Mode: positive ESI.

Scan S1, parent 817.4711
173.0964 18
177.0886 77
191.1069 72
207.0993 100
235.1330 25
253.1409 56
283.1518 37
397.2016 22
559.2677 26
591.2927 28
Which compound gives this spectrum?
Best ion formula, uncertain: C40H74KO14+. Another ion of the same compound would help confirm this. RT = 8.0 min

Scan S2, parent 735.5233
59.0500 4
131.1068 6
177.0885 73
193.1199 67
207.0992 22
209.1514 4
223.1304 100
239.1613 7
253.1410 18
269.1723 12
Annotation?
Best ion formula, uncertain: C37H76NaO12+. Another ion of the same compound would help confirm this. (p = 0.57). RT = 8.0 min.
Annotated peaks: 269.1723 = C13H26NaO4+ | 239.1613 = C12H24NaO3+ | 131.1068 = C7H15O2+ | 59.0500 = C3H7O+

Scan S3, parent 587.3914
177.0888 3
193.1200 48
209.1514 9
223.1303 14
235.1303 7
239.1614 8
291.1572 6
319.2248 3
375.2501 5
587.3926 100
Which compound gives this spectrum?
Ion C33H56NaO7+, likely [M+Na]+ of C33H56O7; structure open. (p = 0.86). RT = 8.0 min.
Annotated peaks: 587.3926 = C33H56NaO7+ (precursor) | 375.2501 = C21H36NaO4+ | 319.2248 = C18H32NaO3+ | 291.1572 = C15H24NaO4+ | 239.1614 = C12H24NaO3+ | 235.1303 = C12H20NaO3+ | 223.1303 = C11H20NaO3+ | 209.1514 = C11H22NaO2+ | 193.1200 = C10H18NaO2+ | 177.0888 = C9H14NaO2+

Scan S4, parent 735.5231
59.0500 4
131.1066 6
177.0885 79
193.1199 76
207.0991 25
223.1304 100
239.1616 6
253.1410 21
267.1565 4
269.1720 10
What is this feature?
Candidate ion formulas, none certain: C37H76NaO12+ 0.25. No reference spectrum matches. RT = 8.1 min

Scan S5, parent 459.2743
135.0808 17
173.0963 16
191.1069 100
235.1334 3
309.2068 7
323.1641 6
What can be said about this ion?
Likely CCCCOCCOCC(O)COc1ccc(C(C)(C)c2ccc(OCC3CO3)cc2)cc1 (C27H38O6, [M+H]+). (p = 0.71). RT = 8.1 min.
Structure candidates for C27H38O6 [M+H]+, most likely first: CCCCOCCOCC(O)COc1ccc(C(C)(C)c2ccc(OCC3CO3)cc2)cc1 0.71 | not listed 0.29
Annotated peaks: 309.2068 = C18H29O4+ (piece *C(C)(C)c1ccc(OCC(O)COCCOCCCC)cc1) | 191.1069 = C12H15O2+ (piece *C(C)(C)c1ccc(OCC2CO2)cc1) | 173.0963 = C12H13O+ | 135.0808 = C9H11O+

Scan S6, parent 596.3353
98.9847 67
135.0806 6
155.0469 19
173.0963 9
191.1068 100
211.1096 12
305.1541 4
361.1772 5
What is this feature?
Ion C31H51NO8P+, likely [M+NH4]+ of C31H47O8P; structure open. (p = 0.75). RT = 8.1 min.
Annotated peaks: 361.1772 = C17H30O6P+ | 211.1096 = C8H20O4P+ | 191.1068 = C12H15O2+ | 173.0963 = C12H13O+ | 155.0469 = C4H12O4P+ | 135.0806 = C9H11O+ | 98.9847 = H4O4P+

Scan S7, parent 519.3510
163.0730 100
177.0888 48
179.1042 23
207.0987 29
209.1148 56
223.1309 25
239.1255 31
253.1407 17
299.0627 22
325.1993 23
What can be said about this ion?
No formula scored well. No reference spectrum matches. RT = 8.1 min

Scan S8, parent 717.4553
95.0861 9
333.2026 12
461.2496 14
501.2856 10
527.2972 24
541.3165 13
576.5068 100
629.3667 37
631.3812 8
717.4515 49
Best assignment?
Low-mass fragments fit 95.0861 C7H11+. No formula scored well. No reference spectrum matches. RT = 8.1 min

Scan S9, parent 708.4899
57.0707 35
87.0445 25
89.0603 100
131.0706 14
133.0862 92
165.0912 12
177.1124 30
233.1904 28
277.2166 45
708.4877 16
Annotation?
Tentatively Octoxynol-11, CC(C)(C)CC(C)(C)c1ccc(OCCOCCOCCOCCOCCOCCOCCOCCOCCOCCOCCO)cc1 (C36H66O12, [M+NH4]+). (p = 0.57). RT = 8.2 min.
Structure candidates for C36H66O12 [M+NH4]+, most likely first: Octoxynol-11, CC(C)(C)CC(C)(C)c1ccc(OCCOCCOCCOCCOCCOCCOCCOCCOCCOCCOCCO)cc1 0.57 | CCCCCCCCc1ccc(OCCOCCOCCOCCOCCOCCOCCOCCOCCOCCOCCO)cc1 0.08 | not listed 0.35
Annotated peaks: 708.4877 = C36H70NO12+ (precursor) | 277.2166 = C18H29O2+ | 233.1904 = C16H25O+ | 177.1124 = C8H17O4+ | 165.0912 = C10H13O2+ | 133.0862 = C6H13O3+ | 131.0706 = C6H11O3+ | 89.0603 = C4H9O2+ | 87.0445 = C4H7O2+ | 57.0707 = C4H9+

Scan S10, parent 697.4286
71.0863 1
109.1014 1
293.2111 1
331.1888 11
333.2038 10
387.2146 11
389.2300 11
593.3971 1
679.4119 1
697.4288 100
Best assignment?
Best ion formula, uncertain: C39H62NaO9+. Another ion of the same compound would help confirm this. (p = 0.72). RT = 8.2 min.
Annotated peaks: 697.4288 = C39H62NaO9+ (precursor) | 389.2300 = C21H34NaO5+ | 387.2146 = C21H32NaO5+ | 333.2038 = C18H30NaO4+ | 331.1888 = C18H28NaO4+ | 293.2111 = C18H29O3+ | 109.1014 = C8H13+ | 71.0863 = C5H11+

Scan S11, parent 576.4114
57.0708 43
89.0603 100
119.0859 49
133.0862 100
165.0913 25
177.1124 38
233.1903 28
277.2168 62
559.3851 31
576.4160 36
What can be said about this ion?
Tentatively Anapoe-X-114, CC(C)(C)CC(C)(C)c1ccc(OCCOCCOCCOCCOCCOCCOCCOCCO)cc1 (C30H54O9, [M+NH4]+). (p = 0.53). RT = 8.2 min.
Structure candidates for C30H54O9 [M+NH4]+, most likely first: Anapoe-X-114, CC(C)(C)CC(C)(C)c1ccc(OCCOCCOCCOCCOCCOCCOCCOCCO)cc1 0.53 | CCCCCCCCc1ccc(OCCOCCOCCOCCOCCOCCOCCOCCO)cc1 0.11 | not listed 0.36
Annotated peaks: 576.4160 = C30H58NO9+ (precursor) | 559.3851 = C30H55O9+ loss of NH3 | 277.2168 = C18H29O2+ | 233.1903 = C16H25O+ | 177.1124 = C8H17O4+ | 165.0913 = C10H13O2+ | 133.0862 = C6H13O3+ | 119.0859 = C9H11+ | 89.0603 = C4H9O2+ | 57.0708 = C4H9+

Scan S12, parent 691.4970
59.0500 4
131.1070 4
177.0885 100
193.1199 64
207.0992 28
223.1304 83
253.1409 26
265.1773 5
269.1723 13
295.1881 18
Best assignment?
No formula scored well. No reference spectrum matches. RT = 8.2 min

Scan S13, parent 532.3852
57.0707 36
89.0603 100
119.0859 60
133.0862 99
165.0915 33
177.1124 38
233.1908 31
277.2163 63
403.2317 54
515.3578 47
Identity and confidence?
Likely CC(C)(C)CC(C)(C)c1ccc(OCCOCCOCCOCCOCCOCCOCCO)cc1 (C28H50O8, [M+NH4]+). (p = 0.77). RT = 8.2 min.
Structure candidates for C28H50O8 [M+NH4]+, most likely first: CC(C)(C)CC(C)(C)c1ccc(OCCOCCOCCOCCOCCOCCOCCO)cc1 0.77 | not listed 0.23
Annotated peaks: 515.3578 = C28H51O8+ loss of NH3 | 403.2317 = C20H35O8+ (piece *c1ccc(OCCOCCOCCOCCOCCOCCOCCO)cc1) | 277.2163 = C18H29O2+ (piece *CCOCCOc1ccc(C(C)(C)CC(C)(C)C)cc1) | 233.1908 = C16H25O+ (piece *CCOc1ccc(C(C)(C)CC(C)(C)C)cc1) | 165.0915 = C10H13O2+ | 119.0859 = C9H11+ | 57.0707 = C4H9+ (piece *C(C)(C)C)

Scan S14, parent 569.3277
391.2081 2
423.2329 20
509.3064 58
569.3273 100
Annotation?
Precursor loses C2H4O2 to 509.3064. Candidate ion formulas, none certain: C25H49N2O12+ 0.19; C37H45O5+ 0.12. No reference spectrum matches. RT = 8.3 min

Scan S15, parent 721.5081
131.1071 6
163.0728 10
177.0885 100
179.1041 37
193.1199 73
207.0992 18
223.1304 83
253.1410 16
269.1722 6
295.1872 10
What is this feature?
Low-mass fragments fit 131.1071 C7H15O2+. Candidate ion formulas, none certain: C36H74NaO12+ 0.10. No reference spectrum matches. RT = 8.3 min

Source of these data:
Species: Melissa officinalis
Mass spectrometer: Orbitrap Fusion
Study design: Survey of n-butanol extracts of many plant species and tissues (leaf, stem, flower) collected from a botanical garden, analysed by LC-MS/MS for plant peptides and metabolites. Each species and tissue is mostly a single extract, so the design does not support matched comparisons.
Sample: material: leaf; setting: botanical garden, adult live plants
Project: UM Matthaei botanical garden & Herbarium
